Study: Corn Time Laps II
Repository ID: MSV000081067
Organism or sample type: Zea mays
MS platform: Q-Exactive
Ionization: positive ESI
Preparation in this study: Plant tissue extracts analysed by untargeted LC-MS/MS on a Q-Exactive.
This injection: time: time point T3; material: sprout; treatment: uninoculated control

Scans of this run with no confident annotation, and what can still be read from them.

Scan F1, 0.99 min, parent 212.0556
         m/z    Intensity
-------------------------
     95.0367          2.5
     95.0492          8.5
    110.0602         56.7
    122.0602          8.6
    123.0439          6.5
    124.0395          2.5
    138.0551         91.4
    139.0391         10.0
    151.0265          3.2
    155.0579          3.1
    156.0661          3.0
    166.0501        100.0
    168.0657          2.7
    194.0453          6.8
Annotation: Likely DIMBOA, COc1ccc2c(c1)OC(O)C(=O)N2O (C9H9NO5, [M+H]+). Likely class: Benzoxazines.
Peak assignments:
  95.0492 C6H7O+ loss of C3H3NO4
  110.0602 C6H8NO+ loss of C3H2O4
  122.0602 C7H8NO+ loss of C2H2O4
  123.0439 C7H7O2+ loss of C2H3NO3
  138.0551 C7H8NO2+ loss of C2H2O3
  139.0391 C7H7O3+ loss of C2H3NO2
  166.0501 C8H8NO3+ loss of CH2O2
  194.0453 C9H8NO4+ loss of H2O
Candidates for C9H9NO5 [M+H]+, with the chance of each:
  DIMBOA, COc1ccc2c(c1)OC(O)C(=O)N2O 77%
  something else 23%

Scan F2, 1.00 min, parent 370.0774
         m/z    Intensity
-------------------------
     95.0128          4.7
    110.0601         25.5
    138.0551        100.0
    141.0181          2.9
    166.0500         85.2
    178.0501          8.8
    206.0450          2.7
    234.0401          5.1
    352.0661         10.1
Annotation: Ion C15H16NO10+, likely [M+H]+ of C15H15NO10; structure open.
Peak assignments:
  95.0128 C5H3O2+
  110.0601 C6H8NO+
  138.0551 C7H8NO2+
  166.0500 C8H8NO3+
  178.0501 C9H8NO3+ loss of C6H8O7
  234.0401 C11H8NO5+ loss of C4H8O5
  352.0661 C15H14NO9+ loss of H2O

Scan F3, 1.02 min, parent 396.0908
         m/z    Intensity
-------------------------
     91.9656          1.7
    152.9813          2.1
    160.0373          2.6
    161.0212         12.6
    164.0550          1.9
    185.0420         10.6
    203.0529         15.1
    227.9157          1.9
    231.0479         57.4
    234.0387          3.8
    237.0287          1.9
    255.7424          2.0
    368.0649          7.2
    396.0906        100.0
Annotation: Likely DIMBOA + O-Hex, COc1ccc2c(c1)OC(OC1OC(CO)C(O)C(O)C1O)C(=O)N2O or a close isomer (C15H19NO10, [M+Na]+). Likely class: Organooxygen compounds.
Peak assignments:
  160.0373 C7H7NNaO2+
  161.0212 C7H6NaO3+
  185.0420 C6H10NaO5+
  203.0529 C6H12NaO6+ loss of C9H7NO4
  231.0479 C7H12NaO7+ loss of C8H7NO3
  234.0387 C11H8NO5+ loss of C4H11NaO5
  396.0906 precursor
Candidates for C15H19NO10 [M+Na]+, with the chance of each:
  DIMBOA + O-Hex, COc1ccc2c(c1)OC(OC1OC(CO)C(O)C(O)C1O)C(=O)N2O 85%
  something else 15%

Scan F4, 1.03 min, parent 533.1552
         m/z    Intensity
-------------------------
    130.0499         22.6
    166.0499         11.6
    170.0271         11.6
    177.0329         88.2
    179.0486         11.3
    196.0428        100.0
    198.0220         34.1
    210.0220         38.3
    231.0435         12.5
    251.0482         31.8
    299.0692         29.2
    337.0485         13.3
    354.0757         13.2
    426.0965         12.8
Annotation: Ion C20H29N4O11S+, likely [M+H]+ of C20H28N4O11S; structure open. Likely class: Carboxylic acids and derivatives.
Peak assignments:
  130.0499 C5H8NO3+
  166.0499 C8H8NO3+
  170.0271 C7H8NO2S+
  196.0428 C9H10NO2S+
  198.0220 C8H8NO3S+
  210.0220 C9H8NO3S+
  299.0692 C12H15N2O5S+
  337.0485 C14H13N2O6S+ loss of C6H16N2O5
  354.0757 C14H16N3O6S+ loss of C6H13NO5
  426.0965 C17H20N3O8S+ loss of C3H9NO3

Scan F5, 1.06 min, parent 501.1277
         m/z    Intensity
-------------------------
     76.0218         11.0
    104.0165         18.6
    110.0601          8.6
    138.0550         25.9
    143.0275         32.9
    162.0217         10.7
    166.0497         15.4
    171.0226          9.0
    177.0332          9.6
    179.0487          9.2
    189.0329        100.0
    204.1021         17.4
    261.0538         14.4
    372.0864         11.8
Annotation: Ion formula probably C19H25N4O10S+.
Peak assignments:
  76.0218 C2H6NS+
  104.0165 C3H6NOS+
  110.0601 C6H8NO+
  138.0550 C7H8NO2+
  143.0275 C5H7N2OS+
  162.0217 C5H8NO3S+
  166.0497 C8H8NO3+
  204.1021 C12H14NO2+
  372.0864 C14H18N3O7S+ loss of C5H7NO3

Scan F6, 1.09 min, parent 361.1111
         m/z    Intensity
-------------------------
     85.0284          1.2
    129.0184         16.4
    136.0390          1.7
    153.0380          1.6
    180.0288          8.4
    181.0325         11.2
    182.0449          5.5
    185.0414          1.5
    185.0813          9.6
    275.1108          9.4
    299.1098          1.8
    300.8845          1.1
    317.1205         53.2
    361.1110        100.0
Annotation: Ion C13H22NaO10+, likely [M+Na]+ of C13H22O10; structure open. A better scan would help confirm this.
Peak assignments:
  129.0184 C5H5O4+
  185.0813 C9H13O4+ loss of C4H9NaO6
  275.1108 C10H20NaO7+ loss of C3H2O3
  317.1205 C12H22NaO8+ loss of CO2
  361.1110 precursor

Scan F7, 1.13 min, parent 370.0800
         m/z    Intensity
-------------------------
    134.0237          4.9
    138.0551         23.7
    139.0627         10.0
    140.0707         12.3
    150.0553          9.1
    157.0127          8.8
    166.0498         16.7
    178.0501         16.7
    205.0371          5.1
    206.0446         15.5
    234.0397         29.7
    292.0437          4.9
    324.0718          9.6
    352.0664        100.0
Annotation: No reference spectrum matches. No confident formula. Low-mass fragments fit 140.0707 C7H10NO2+, 138.0551 C7H8NO2+.

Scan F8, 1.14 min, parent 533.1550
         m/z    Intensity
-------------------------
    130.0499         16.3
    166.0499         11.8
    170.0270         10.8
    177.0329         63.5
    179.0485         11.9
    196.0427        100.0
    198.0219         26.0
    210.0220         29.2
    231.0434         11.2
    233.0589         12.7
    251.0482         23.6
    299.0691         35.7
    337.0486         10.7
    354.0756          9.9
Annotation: Ion C20H29N4O11S+, likely [M+H]+ of C20H28N4O11S; structure open. Likely class: Carboxylic acids and derivatives.
Peak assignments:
  130.0499 C5H8NO3+
  166.0499 C8H8NO3+
  170.0270 C7H8NO2S+
  196.0427 C9H10NO2S+
  198.0219 C8H8NO3S+
  210.0220 C9H8NO3S+
  299.0691 C12H15N2O5S+
  337.0486 C14H13N2O6S+ loss of C6H16N2O5
  354.0756 C14H16N3O6S+ loss of C6H13NO5
